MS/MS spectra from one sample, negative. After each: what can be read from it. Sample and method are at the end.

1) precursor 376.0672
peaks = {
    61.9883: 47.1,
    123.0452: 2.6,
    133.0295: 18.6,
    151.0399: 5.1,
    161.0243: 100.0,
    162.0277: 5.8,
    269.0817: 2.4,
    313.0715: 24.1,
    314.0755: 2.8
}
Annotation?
No confident formula. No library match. Collision energy 27.5.

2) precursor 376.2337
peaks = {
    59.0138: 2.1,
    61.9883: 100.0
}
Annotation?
Tentative composition C18H34NO7-. Estimated probability 0.81. Collision energy 27.5.

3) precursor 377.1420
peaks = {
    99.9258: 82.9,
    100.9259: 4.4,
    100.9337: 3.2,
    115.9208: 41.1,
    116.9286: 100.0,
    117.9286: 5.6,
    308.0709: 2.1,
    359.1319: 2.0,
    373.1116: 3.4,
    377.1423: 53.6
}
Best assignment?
Probably not a sample metabolite as such: iron adduct ion, FeC16H32NO3Cl-. Estimated probability 0.59. Collision energy 27.5.

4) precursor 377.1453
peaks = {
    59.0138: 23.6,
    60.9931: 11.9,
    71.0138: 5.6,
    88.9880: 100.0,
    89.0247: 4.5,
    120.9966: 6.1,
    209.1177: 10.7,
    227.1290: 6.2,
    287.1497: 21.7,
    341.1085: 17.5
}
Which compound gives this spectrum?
Tentative composition C16H25O10-. Estimated probability 0.65. Collision energy 27.5.

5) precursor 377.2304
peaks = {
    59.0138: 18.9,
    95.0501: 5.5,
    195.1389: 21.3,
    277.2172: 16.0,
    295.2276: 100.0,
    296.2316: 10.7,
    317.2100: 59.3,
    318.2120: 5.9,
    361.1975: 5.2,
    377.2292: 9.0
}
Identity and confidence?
Neutral losses: C2H4O2 to 317.2100. Fragments with one fitting formula: 95.0501 C6H7O-, 59.0138 C2H3O2-. No confident formula. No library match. Collision energy 27.5.

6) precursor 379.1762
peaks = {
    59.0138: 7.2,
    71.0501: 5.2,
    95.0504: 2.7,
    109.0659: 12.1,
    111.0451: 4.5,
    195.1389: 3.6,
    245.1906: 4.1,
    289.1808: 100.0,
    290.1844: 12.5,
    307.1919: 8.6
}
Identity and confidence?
Ion C20H27O7-, likely [M-H]- of C20H28O7; structure open. Collision energy 27.5.

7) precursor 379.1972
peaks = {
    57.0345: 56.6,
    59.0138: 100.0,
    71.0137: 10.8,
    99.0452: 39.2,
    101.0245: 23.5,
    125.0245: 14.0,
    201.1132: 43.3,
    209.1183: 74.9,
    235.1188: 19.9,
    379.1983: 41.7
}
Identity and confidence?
Ion C17H31O9-, likely [M-H]- of C17H32O9; structure open. Estimated probability 0.84. Collision energy 27.5.

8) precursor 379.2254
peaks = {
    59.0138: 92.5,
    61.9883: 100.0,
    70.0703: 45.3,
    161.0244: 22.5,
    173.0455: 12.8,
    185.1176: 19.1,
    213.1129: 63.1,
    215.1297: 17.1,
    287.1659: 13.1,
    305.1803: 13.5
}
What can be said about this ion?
Fragments with one fitting formula: 59.0138 C2H3O2-. No confident formula. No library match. Collision energy 27.5.

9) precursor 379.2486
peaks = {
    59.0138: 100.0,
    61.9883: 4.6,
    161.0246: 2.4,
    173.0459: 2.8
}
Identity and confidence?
Tentative composition C22H35O5-. Estimated probability 0.85. Collision energy 27.5.

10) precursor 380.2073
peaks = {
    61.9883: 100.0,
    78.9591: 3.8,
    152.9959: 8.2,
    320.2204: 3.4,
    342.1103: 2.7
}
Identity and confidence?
Tentative formulas, best first: C20H30NO6- (score 0.28, explains 58%). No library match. Collision energy 27.5.

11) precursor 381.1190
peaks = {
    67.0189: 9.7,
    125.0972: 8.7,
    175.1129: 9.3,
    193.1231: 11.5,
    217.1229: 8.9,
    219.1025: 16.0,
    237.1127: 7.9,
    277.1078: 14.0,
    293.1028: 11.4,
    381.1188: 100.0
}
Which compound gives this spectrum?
Tentative composition C18H21O9-. Estimated probability 0.83. Collision energy 27.5.

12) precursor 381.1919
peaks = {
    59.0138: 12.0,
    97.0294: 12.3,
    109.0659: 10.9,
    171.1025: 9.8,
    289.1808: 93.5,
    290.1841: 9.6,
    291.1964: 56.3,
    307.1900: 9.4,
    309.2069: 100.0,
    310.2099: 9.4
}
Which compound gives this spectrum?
Ion formula C20H29O7-; adduct and structure open. Collision energy 27.5.

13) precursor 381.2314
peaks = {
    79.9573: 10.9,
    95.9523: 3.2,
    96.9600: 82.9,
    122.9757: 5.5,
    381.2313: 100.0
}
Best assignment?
Tentatively 2-(2-tetradecoxyethoxy)ethyl hydrogen sulfate, CCCCCCCCCCCCCCOCCOCCOS(=O)(=O)O or a related isomer (C18H38O6S, [M-H]-). Class: Organic sulfuric acids and derivatives. Estimated probability 0.60. Collision energy 27.5.
Possible structures for C18H38O6S [M-H]- (probability): 2-(2-tetradecoxyethoxy)ethyl hydrogen sulfate, CCCCCCCCCCCCCCOCCOCCOS(=O)(=O)O 60%; other 40%

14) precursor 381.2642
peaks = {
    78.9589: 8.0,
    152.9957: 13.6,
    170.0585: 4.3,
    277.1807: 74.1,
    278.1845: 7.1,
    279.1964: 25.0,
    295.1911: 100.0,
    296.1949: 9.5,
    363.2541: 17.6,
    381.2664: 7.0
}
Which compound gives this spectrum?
Neutral losses: H2O to 363.2541. Ion C22H37O5-, likely [M-H]- of C22H38O5; structure open. Collision energy 27.5.

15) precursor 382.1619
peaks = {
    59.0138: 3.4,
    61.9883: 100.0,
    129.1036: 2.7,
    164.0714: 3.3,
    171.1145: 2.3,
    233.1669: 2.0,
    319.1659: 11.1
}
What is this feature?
Tentative formulas, best first: C17H24N3O7- (score 0.73, explains 79%). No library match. Collision energy 27.5.

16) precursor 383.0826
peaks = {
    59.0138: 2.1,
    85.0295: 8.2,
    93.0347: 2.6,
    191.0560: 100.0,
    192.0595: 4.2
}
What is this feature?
Tentative composition C13H19O13-. Estimated probability 0.65. Collision energy 27.5.

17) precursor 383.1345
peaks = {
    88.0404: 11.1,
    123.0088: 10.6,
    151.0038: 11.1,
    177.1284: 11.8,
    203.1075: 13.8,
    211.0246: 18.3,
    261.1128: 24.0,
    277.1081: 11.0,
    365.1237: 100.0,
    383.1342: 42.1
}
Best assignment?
Main product ions: 211.0246 C9H7O6-, 203.1075 C13H15O2-. Ion C18H23O9-, likely [M-H]- of C18H24O9; structure open. Collision energy 27.5.

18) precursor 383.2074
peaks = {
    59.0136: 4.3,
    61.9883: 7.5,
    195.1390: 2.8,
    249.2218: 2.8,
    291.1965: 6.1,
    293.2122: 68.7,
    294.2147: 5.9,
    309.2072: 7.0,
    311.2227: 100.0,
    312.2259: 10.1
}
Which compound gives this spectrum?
Ion C20H31O7-, likely [M-H]- of C20H32O7; structure open. Collision energy 27.5.

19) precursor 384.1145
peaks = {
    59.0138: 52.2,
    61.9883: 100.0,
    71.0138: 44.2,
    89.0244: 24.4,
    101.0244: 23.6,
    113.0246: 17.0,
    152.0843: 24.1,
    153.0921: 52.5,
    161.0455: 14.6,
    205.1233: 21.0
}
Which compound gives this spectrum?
Tentative composition C13H22NO12-. Estimated probability 0.59. Collision energy 27.5.

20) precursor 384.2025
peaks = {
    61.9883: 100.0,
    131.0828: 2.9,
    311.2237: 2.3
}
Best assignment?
Tentative composition C19H30NO7-. Estimated probability 0.74. Collision energy 27.5.

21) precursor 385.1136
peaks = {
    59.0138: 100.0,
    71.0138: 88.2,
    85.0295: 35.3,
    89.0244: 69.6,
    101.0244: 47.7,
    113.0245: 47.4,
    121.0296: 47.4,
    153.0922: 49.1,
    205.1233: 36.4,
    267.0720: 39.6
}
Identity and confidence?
Fragments with one fitting formula: 113.0245 C5H5O3-, 101.0244 C4H5O3-, 89.0244 C3H5O3-, 71.0138 C3H3O2-, 59.0138 C2H3O2-. Tentative formulas, best first: C11H22N4O9P- (score 0.10, explains 100%). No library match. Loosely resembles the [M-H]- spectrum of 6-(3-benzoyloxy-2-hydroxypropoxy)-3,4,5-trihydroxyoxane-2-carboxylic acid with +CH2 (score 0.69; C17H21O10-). Collision energy 27.5.

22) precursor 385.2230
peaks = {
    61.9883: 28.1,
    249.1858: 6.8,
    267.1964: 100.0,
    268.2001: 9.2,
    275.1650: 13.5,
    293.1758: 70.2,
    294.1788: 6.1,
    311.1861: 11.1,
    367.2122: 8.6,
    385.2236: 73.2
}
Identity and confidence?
Ion formula C20H33O7-; adduct and structure open. Collision energy 27.5.

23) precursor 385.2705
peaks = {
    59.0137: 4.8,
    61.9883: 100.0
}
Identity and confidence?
Tentative composition C20H37N2O5-. Estimated probability 0.84. Collision energy 27.5.

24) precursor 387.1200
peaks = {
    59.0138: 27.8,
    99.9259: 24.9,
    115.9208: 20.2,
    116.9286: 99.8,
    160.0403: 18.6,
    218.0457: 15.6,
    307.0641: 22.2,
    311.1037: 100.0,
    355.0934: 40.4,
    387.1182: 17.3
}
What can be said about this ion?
Ion C19H19N2O7-, likely [M-H]- of C19H20N2O7; structure open. Collision energy 27.5.

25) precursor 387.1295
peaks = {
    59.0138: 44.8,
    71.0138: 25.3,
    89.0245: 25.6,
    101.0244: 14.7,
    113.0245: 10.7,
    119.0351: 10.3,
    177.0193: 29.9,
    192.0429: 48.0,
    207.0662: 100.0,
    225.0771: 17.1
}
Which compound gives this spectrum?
Neutral losses: C6H10O5 to 225.0771, C6H12O6 to 207.0662. Fragment formulas: 207.0662 C11H11O4-, 177.0193 C9H5O4-, 59.0138 C2H3O2-. Tentatively COc1cc(C(=O)CCOC2OC(CO)C(O)C(O)C2O)cc(OC)c1O or a related isomer (C17H24O10, [M-H]-). Estimated probability 0.51. Collision energy 27.5.
Possible structures for C17H24O10 [M-H]- (probability): COc1cc(C(=O)CCOC2OC(CO)C(O)C(O)C2O)cc(OC)c1O 20%; other 80%

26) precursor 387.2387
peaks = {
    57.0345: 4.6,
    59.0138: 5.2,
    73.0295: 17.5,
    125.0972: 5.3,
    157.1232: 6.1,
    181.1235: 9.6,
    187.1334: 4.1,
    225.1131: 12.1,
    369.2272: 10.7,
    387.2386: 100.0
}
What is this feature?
Ion C20H35O7-, likely [M-H]- of C20H36O7; structure open. Estimated probability 0.82. Collision energy 27.5.

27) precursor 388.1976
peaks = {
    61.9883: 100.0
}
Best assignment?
Tentative composition C18H30NO8-. Estimated probability 0.78. Collision energy 27.5.

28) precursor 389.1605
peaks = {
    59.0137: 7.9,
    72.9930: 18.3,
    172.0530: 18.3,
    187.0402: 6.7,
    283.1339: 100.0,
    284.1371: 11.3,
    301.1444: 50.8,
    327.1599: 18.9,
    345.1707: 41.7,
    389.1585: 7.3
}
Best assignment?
Neutral losses: CO2 to 345.1707. Ion C21H25O7-, likely [M-H]- of C21H26O7; structure open. Collision energy 27.5.

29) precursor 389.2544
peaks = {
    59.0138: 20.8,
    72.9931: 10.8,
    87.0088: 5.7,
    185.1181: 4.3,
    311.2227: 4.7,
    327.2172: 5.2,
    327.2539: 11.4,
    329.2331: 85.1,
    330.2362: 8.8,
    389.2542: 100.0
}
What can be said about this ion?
Ion formula C20H37O7-; adduct and structure open. Collision energy 27.5.

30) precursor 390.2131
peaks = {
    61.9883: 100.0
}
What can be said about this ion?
Tentative composition C18H32NO8-. Estimated probability 0.83. Collision energy 27.5.

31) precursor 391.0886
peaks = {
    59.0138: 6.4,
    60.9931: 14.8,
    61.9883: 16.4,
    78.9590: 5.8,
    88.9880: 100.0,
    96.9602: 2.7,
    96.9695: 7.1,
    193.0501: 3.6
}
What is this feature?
Peaks explained: 88.9880 C2HO4-, 60.9931 CHO3-, 59.0138 C2H3O2-. Tentative composition C15H19O12-. Estimated probability 0.82. Collision energy 27.5.

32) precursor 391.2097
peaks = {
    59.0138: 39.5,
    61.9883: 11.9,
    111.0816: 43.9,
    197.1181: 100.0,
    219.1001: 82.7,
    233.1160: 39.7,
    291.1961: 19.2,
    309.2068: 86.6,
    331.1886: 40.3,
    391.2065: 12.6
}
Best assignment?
Neutral losses: C2H4O2 to 331.1886. Fragments with one fitting formula: 111.0816 C7H11O-, 59.0138 C2H3O2-. No confident formula. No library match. Collision energy 27.5.

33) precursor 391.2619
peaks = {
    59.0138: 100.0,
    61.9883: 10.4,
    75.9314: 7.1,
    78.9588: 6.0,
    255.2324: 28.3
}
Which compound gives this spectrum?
Fragments with one fitting formula: 59.0138 C2H3O2-. Tentative formulas, best first: C20H40O5P- (score 0.15, explains 53%). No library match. Collision energy 27.5.

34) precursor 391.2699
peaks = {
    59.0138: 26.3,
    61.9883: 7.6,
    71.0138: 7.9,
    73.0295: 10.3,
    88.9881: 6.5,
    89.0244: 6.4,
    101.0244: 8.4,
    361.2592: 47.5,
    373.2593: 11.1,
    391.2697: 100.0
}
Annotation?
Ion formula C20H39O7-; adduct and structure open. Collision energy 27.5.

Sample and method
Organism listed for the study: Canna indica
MS platform: Q Exactive
Project: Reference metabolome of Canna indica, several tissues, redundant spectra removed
